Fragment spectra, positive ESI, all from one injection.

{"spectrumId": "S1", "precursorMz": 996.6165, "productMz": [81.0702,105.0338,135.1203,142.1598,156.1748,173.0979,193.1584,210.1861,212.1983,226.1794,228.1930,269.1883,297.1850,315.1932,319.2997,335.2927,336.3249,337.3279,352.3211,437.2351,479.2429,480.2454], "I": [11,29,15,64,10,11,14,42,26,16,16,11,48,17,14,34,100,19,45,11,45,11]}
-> Fragments with one fitting formula: 156.1748 C10H22N+, 81.0702 C6H9+. Formula: undetermined. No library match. It comes off at 550 s.

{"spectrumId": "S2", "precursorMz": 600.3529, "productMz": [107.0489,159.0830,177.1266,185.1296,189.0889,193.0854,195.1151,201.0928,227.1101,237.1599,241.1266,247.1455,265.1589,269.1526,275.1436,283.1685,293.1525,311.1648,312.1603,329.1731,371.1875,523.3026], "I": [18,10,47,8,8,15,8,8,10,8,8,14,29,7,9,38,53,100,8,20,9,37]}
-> Formula candidates: C29H55NNaO8S+ (score 0.14, explains 100%). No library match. It comes off at 553 s.

{"spectrumId": "S3", "precursorMz": 685.3478, "productMz": [74.0082,109.1163,145.1006,155.1063,161.0950,173.1204,173.1304,184.0713,191.1102,225.1168,228.1951,229.1420,243.2041,261.2237,290.1732,311.1618,335.2588,489.3550,505.3439,507.3486,507.3809,609.3513], "I": [6,6,7,11,8,12,12,27,7,8,15,64,8,19,7,18,100,38,6,7,7,9], "label": ["","","C11H13+","C9H15O2+","C11H13O+","C12H15N+•","","C9H12O4+•","","","C13H26NO2+","C12H21O4+","","","C17H24NO3+","C20H23O3+","","","","","",""]}
-> Ion formula probably C40H49N2O8+. Another ion of the same compound would help confirm this. It comes off at 549 s.

{"spectrumId": "S4", "precursorMz": 662.3325, "productMz": [105.0327,184.0726,185.0963,197.1323,203.1044,209.1325,211.1470,223.1452,225.1267,239.1787,253.1941,263.1801,271.2036,281.1894,282.1933,299.2005,300.2054,341.2082,359.2210,403.2245,463.2422,523.2635], "I": [16,4,3,9,4,3,11,5,5,11,16,6,3,100,9,26,2,4,4,6,4,4], "label": ["C7H5O+","","","C15H17+","","","C16H19+","","C16H17O+","C18H23+","C19H25+","C20H23+","","C20H25O+","","C20H27O2+","","C22H29O3+","","C27H31O3+","",""]}
-> Ion formula probably C38H48NO9+. Another ion of the same compound would help confirm this. It comes off at 560 s.

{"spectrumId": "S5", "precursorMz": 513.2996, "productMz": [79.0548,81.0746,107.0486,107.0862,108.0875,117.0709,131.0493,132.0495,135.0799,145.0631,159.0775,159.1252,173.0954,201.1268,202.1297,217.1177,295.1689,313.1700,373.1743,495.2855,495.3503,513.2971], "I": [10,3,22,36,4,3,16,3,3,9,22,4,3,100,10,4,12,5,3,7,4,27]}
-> Fragments with one fitting formula: 107.0862 C8H11+, 79.0548 C6H7+. Formula: undetermined. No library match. It comes off at 560 s.

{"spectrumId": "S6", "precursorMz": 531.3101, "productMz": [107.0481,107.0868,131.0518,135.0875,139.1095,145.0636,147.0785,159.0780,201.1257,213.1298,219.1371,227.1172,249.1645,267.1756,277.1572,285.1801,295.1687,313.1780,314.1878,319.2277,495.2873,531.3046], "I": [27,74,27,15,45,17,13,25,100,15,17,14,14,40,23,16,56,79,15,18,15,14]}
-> Mass differences fit 2 H2O to 495.2873. Formula: undetermined. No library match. It comes off at 559 s.

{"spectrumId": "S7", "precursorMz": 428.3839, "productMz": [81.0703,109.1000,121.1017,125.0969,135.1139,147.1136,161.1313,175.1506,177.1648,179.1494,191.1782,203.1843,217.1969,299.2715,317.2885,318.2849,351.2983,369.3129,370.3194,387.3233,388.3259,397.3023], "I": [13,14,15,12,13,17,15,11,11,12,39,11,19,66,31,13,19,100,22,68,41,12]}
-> Fragments with one fitting formula: 161.1313 C12H17+, 81.0703 C6H9+. Formula: undetermined. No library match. It comes off at 536 s.

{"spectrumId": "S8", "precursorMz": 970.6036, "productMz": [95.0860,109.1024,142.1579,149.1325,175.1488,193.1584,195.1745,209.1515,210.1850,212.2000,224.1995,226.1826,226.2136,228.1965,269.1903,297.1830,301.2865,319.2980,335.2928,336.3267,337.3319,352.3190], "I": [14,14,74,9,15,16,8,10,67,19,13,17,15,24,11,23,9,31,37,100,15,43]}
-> Fragments with one fitting formula: 149.1325 C11H17+, 142.1579 C9H20N+, 95.0860 C7H11+. Formula: undetermined. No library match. It comes off at 545 s.

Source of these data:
Source given for the study: eudicotyledons
Mass spectrometer: Maxis II q-TOF
Preparation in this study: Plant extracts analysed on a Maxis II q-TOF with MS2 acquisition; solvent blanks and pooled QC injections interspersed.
Study: Various plant parts
Tags: Euphorbia, LC-MS
MassIVE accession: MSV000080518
